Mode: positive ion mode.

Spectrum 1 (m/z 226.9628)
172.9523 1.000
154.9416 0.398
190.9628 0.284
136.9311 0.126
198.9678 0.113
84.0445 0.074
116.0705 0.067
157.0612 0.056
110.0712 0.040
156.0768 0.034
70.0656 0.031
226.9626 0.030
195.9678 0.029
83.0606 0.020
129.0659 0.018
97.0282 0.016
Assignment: Likely inorganic or metal-containing ion. Eluted at 0.3 min.

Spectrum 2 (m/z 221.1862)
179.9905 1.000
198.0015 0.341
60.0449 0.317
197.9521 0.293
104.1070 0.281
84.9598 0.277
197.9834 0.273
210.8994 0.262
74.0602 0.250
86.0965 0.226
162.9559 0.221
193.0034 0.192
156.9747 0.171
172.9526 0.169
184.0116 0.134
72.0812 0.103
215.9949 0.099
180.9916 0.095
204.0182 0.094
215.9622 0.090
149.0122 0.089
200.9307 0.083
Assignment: Small ions: 104.1070 C5H14NO+, 86.0965 C5H12N+, 74.0602 C3H8NO+, 72.0812 C4H10N+, 60.0449 C2H6NO+. Commonly read as 104.1070 (choline), 86.0965 (leucine or isoleucine immonium), though other structures fit. No confident formula. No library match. Eluted at 0.3 min.

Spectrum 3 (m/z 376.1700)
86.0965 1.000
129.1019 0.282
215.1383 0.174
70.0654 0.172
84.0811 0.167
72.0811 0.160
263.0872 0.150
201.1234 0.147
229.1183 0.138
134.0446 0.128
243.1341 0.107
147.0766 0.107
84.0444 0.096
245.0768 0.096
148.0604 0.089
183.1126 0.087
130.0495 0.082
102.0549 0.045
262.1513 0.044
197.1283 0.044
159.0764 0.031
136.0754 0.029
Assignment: [M+H]+ of C15H25N3O8; a weak lead is Ile-Glu-Asp, CCC(C)C(N)C(=O)NC(CCC(=O)O)C(=O)NC(CC(=O)O)C(=O)O or something close to it. Class: Polypeptides. Eluted at 0.4 min.
Ranked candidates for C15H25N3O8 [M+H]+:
- Ile-Glu-Asp, CCC(C)C(N)C(=O)NC(CCC(=O)O)C(=O)NC(CC(=O)O)C(=O)O: 0.33
- Leu-Glu-Asp, CC(C)CC(N)C(=O)NC(CCC(=O)O)C(=O)NC(CC(=O)O)C(=O)O: 0.05
- not listed: 0.62
Peak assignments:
- 70.0654 C4H8N+
- 72.0811 C4H10N+
- 84.0444 C4H6NO+
- 84.0811 C5H10N+
- 86.0965 C5H12N+
- 102.0549 C4H8NO2+
- 129.1019 C6H13N2O+
- 130.0495 C5H8NO3+
- 134.0446 C4H8NO4+
- 147.0766 C5H11N2O3+
- 148.0604 C5H10NO4+
- 183.1126 C9H15N2O2+
- 197.1283 C10H17N2O2+
- 201.1234 C9H17N2O3+
- 215.1383 C10H19N2O3+
- 229.1183 C10H17N2O4+
- 243.1341 C11H19N2O4+
- 245.0768 C9H13N2O6+
- 263.0872 C9H15N2O7+

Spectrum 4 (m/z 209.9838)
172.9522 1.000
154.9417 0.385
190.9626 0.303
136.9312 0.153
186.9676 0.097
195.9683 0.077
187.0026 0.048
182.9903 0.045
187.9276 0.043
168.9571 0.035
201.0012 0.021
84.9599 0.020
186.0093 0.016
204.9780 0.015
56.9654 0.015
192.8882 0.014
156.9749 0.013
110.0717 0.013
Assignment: Likely inorganic or metal-containing ion. Eluted at 0.3 min.

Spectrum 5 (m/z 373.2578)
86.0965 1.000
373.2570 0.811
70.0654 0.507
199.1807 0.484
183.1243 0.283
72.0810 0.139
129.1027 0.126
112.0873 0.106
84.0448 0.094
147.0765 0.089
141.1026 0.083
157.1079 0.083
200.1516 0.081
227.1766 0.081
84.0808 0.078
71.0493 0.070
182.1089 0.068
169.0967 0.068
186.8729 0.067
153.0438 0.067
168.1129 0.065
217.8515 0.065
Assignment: Small ions: 168.1129 C8H14N3O+, 157.1079 C6H13N4O+, 147.0765 C5H11N2O3+, 141.1026 C7H13N2O+, 129.1027 C6H13N2O+, 86.0965 C5H12N+, 84.0808 C5H10N+, 84.0448 C4H6NO+, 72.0810 C4H10N+, 71.0493 C4H7O+, 70.0654 C4H8N+. Commonly read as 86.0965 (leucine or isoleucine immonium), 70.0654 (proline immonium), though other structures fit. No confident formula. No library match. Eluted at 1.1 min.

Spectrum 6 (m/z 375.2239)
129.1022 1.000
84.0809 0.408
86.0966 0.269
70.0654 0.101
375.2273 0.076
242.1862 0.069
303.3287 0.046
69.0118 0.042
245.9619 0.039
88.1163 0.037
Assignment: [M+H]+ of C16H30N4O6; a weak lead is Asp-Lys-Leu, CC(C)CC(NC(=O)C(CCCCN)NC(=O)C(N)CC(=O)O)C(=O)O or something close to it. Class: Polypeptides. Eluted at 0.7 min.
Peak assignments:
- 70.0654 C4H8N+
- 84.0809 C5H10N+
- 86.0966 C5H12N+
- 129.1022 C6H13N2O+
- 242.1862 C12H24N3O2+
- 375.2273 C16H31N4O6+ precursor

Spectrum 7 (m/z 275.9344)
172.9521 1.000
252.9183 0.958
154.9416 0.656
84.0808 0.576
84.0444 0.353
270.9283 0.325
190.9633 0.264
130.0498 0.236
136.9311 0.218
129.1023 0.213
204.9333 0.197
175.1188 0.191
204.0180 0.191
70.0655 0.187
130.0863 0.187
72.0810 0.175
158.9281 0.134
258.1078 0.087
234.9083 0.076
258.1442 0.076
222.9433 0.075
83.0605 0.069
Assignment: Small ions: 72.0810 C4H10N+, 70.0655 C4H8N+. Commonly read as 70.0655 (proline immonium), though other structures fit. No confident formula. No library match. Eluted at 0.3 min.

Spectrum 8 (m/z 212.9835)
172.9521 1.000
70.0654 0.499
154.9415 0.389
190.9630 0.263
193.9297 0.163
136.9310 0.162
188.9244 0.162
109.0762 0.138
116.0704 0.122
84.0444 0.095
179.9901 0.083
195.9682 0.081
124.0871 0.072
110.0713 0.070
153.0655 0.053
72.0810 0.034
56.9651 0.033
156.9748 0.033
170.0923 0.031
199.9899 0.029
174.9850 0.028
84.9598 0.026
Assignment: No confident formula. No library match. Eluted at 0.3 min.

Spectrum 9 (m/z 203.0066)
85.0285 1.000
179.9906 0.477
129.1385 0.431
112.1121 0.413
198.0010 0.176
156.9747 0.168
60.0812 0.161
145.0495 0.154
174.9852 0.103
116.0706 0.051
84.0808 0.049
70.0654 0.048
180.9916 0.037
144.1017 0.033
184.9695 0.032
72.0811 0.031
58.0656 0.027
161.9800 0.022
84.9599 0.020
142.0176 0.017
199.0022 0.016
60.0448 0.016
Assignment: No confident formula. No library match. Eluted at 0.3 min.

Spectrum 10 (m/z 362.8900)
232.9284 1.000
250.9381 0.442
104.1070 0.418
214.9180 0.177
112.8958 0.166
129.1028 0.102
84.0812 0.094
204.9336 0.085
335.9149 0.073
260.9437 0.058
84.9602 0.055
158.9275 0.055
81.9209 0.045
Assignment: Likely inorganic or metal-containing ion. Eluted at 0.2 min.

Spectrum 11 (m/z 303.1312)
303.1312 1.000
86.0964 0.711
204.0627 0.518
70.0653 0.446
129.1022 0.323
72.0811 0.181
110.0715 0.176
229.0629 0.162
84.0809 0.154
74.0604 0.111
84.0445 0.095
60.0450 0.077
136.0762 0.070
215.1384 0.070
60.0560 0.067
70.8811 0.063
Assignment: [M+Na]+ of C14H20N2O4; a weak lead is Val-Tyr, CC(C)C(N)C(=O)NC(Cc1ccc(O)cc1)C(=O)O or something close to it. Class: Carboxylic acids and derivatives. Another ion of the same compound would help confirm this. Eluted at 0.6 min.
Peak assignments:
- 60.0450 C2H6NO+
- 70.0653 C4H8N+
- 72.0811 C4H10N+
- 74.0604 C3H8NO+
- 84.0445 C4H6NO+
- 84.0809 C5H10N+
- 86.0964 C5H12N+
- 129.1022 C6H13N2O+
- 136.0762 C8H10NO+
- 204.0627 C9H11NNaO3+ (C5H9NO lost)
- 215.1384 C10H19N2O3+ (C4HNaO lost)
- 303.1312 C14H20N2NaO4+ precursor

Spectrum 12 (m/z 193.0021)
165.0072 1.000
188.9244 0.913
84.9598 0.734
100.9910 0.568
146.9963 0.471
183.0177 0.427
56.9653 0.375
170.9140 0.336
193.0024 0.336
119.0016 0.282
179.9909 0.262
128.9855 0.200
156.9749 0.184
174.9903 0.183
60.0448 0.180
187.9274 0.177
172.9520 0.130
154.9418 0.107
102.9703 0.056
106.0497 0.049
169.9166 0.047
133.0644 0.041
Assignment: Mass differences fit CO to 165.0072, CH2O2 to 146.9963, CH2O2 + H2O to 128.9855, C2H2O3 to 119.0016. Small ions: 60.0448 C2H6NO+. No confident formula. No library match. Eluted at 0.3 min.

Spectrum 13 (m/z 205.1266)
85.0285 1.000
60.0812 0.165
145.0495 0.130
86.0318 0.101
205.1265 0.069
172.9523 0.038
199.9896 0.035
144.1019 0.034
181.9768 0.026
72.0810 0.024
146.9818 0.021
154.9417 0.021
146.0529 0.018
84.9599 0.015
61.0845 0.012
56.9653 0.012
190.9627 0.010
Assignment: The ion is C9H18NO4+. Class: Carboxylic acids and derivatives. What was isolated is the M+1 isotope of that ion. Eluted at 0.3 min.

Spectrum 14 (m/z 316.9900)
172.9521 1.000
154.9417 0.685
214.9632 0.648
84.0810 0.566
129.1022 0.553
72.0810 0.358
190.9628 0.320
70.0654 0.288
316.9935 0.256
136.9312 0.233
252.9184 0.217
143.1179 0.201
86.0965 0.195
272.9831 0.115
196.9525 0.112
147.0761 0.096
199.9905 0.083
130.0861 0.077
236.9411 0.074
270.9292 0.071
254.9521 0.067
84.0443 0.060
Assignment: Small ions: 86.0965 C5H12N+, 84.0810 C5H10N+, 84.0443 C4H6NO+, 72.0810 C4H10N+, 70.0654 C4H8N+. Commonly read as 86.0965 (leucine or isoleucine immonium), 84.0810 (lysine or pipecolate immonium), 70.0654 (proline immonium), though other structures fit. No confident formula. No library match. Eluted at 0.3 min.

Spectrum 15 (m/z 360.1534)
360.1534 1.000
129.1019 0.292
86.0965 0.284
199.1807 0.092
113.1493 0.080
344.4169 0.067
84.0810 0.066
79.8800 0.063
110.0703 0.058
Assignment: Small ions: 86.0965 C5H12N+, 84.0810 C5H10N+. Commonly read as 86.0965 (leucine or isoleucine immonium), 84.0810 (lysine or pipecolate immonium), though other structures fit. No confident formula. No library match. Eluted at 1.8 min.

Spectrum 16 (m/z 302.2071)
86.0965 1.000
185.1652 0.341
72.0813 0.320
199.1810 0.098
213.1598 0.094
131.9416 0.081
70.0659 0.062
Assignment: [M+H]+ of C14H27N3O4; a weak lead is Ile-Val-Ala, CCC(C)C(N)C(=O)NC(C(=O)NC(C)C(=O)O)C(C)C or something close to it. Class: Polypeptides. Eluted at 1.0 min.
Ranked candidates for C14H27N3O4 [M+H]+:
- Ile-Val-Ala, CCC(C)C(N)C(=O)NC(C(=O)NC(C)C(=O)O)C(C)C: 0.24
- Val-Ile-Ala, CCC(C)C(NC(=O)C(N)C(C)C)C(=O)NC(C)C(=O)O: 0.04
- Leu-Val-Ala, CC(C)CC(N)C(=O)NC(C(=O)NC(C)C(=O)O)C(C)C: 0.03
- not listed: 0.69
Peak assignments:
- 70.0659 C4H8N+
- 72.0813 C4H10N+
- 86.0965 C5H12N+
- 185.1652 C10H21N2O+
- 199.1810 C11H23N2O+
- 213.1598 C11H21N2O2+ (C3H7NO2 lost)

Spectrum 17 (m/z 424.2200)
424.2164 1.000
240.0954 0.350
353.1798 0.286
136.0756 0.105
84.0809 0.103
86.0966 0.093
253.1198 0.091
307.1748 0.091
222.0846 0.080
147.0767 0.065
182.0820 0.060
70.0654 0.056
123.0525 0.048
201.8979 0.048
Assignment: Small ions: 147.0767 C5H11N2O3+, 136.0756 C8H10NO+, 86.0966 C5H12N+, 84.0809 C5H10N+, 70.0654 C4H8N+. Commonly read as 136.0756 (tyrosine immonium), 86.0966 (leucine or isoleucine immonium), 84.0809 (lysine or pipecolate immonium), though other structures fit. No confident formula. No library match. Eluted at 0.6 min.

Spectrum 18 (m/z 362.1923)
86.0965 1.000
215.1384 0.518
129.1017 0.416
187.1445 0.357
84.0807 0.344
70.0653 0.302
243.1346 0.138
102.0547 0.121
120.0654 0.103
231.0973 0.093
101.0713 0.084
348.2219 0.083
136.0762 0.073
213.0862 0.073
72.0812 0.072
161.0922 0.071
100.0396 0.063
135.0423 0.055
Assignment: [M+H]+ of C15H27N3O7; a weak lead is Leu-Thr-Glu, CC(C)CC(N)C(=O)NC(C(=O)NC(CCC(=O)O)C(=O)O)C(C)O or something close to it. Eluted at 0.6 min.
Ranked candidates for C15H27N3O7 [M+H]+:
- Leu-Glu-Thr, CC(C)CC(N)C(=O)NC(CCC(=O)O)C(=O)NC(C(=O)O)C(C)O: 0.09
- Ile-Glu-Thr, CCC(C)C(N)C(=O)NC(CCC(=O)O)C(=O)NC(C(=O)O)C(C)O: 0.05
- Leu-Thr-Glu, CC(C)CC(N)C(=O)NC(C(=O)NC(CCC(=O)O)C(=O)O)C(C)O: 0.04
- not listed: 0.82
Peak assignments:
- 70.0653 C4H8N+
- 72.0812 C4H10N+
- 84.0807 C5H10N+
- 86.0965 C5H12N+
- 100.0396 C4H6NO2+
- 101.0713 C4H9N2O+
- 102.0547 C4H8NO2+
- 120.0654 C4H10NO3+
- 129.1017 C6H13N2O+
- 136.0762 C8H10NO+
- 161.0922 C6H13N2O3+
- 187.1445 C9H19N2O2+
- 213.0862 C9H13N2O4+
- 215.1384 C10H19N2O3+
- 231.0973 C9H15N2O5+
- 243.1346 C11H19N2O4+

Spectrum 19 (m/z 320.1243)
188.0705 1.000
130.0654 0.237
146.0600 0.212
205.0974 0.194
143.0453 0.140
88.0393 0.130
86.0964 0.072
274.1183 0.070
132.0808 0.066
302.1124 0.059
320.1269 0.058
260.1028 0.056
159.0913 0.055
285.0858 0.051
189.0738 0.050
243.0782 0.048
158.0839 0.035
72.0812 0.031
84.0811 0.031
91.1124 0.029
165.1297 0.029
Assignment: [M+H]+ of C15H17N3O5; probably aspartyltryptophan, NC(CC(=O)O)C(=O)NC(Cc1c[nH]c2ccccc12)C(=O)O or a near isomer. Class: Carboxylic acids and derivatives. Eluted at 1.9 min.
Ranked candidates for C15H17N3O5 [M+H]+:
- aspartyltryptophan, NC(CC(=O)O)C(=O)NC(Cc1c[nH]c2ccccc12)C(=O)O: 0.72
- NC(CC(=O)NC(Cc1c[nH]c2ccccc12)C(=O)O)C(=O)O: 0.03
- not listed: 0.25
Peak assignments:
- 86.0964 C5H12N+
- 88.0393 C3H6NO2+
- 130.0654 C9H8N+
- 132.0808 C9H10N+
- 143.0453 C5H7N2O3+
- 146.0600 C9H8NO+
- 159.0913 C10H11N2+
- 188.0705 C11H10NO2+
- 205.0974 C11H13N2O2+
- 260.1028 C13H14N3O3+ (C2H4O2 lost)
- 274.1183 C14H16N3O3+ (CH2O2 lost)
- 285.0858 C15H13N2O4+ (H2O + NH3 lost)
- 302.1124 C15H16N3O4+ (H2O lost)
- 320.1269 C15H18N3O5+ precursor

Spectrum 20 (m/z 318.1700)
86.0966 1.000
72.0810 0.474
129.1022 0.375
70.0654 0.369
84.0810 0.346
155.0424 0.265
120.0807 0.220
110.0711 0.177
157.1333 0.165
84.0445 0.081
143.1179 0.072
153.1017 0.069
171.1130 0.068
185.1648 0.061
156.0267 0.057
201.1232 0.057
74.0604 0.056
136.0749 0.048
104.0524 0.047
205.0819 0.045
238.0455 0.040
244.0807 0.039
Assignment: Small ions: 171.1130 C8H15N2O2+, 157.1333 C8H17N2O+, 143.1179 C7H15N2O+, 129.1022 C6H13N2O+, 120.0807 C8H10N+, 110.0711 C5H8N3+, 86.0966 C5H12N+, 84.0810 C5H10N+, 84.0445 C4H6NO+, 74.0604 C3H8NO+, 72.0810 C4H10N+, 70.0654 C4H8N+. Commonly read as 120.0807 (phenylalanine immonium), 110.0711 (histidine immonium), 86.0966 (leucine or isoleucine immonium), though other structures fit. No confident formula. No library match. Eluted at 0.5 min.

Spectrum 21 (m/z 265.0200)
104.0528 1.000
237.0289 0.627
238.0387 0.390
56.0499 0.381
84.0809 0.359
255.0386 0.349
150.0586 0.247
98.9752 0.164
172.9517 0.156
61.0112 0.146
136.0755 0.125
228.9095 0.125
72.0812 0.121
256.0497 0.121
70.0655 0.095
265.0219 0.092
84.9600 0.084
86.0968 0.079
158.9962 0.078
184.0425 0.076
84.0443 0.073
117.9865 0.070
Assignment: Small ions: 84.0443 C4H6NO+, 56.0499 C3H6N+. No confident formula. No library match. Eluted at 0.4 min.

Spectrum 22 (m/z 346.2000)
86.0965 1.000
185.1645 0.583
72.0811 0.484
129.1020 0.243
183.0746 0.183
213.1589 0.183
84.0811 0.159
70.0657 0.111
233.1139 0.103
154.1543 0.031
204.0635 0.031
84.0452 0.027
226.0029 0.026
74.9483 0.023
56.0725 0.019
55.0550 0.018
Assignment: Small ions: 129.1020 C6H13N2O+, 86.0965 C5H12N+, 84.0811 C5H10N+, 72.0811 C4H10N+, 70.0657 C4H8N+. Commonly read as 86.0965 (leucine or isoleucine immonium), 84.0811 (lysine or pipecolate immonium), though other structures fit. No confident formula. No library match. Eluted at 0.5 min.

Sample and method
Organism: Rattus
Instrument: Q Exactive
Preparation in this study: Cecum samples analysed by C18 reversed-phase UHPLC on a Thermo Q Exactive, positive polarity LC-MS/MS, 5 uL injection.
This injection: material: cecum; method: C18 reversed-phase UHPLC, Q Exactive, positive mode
Data set: SEED - Rat Cecum
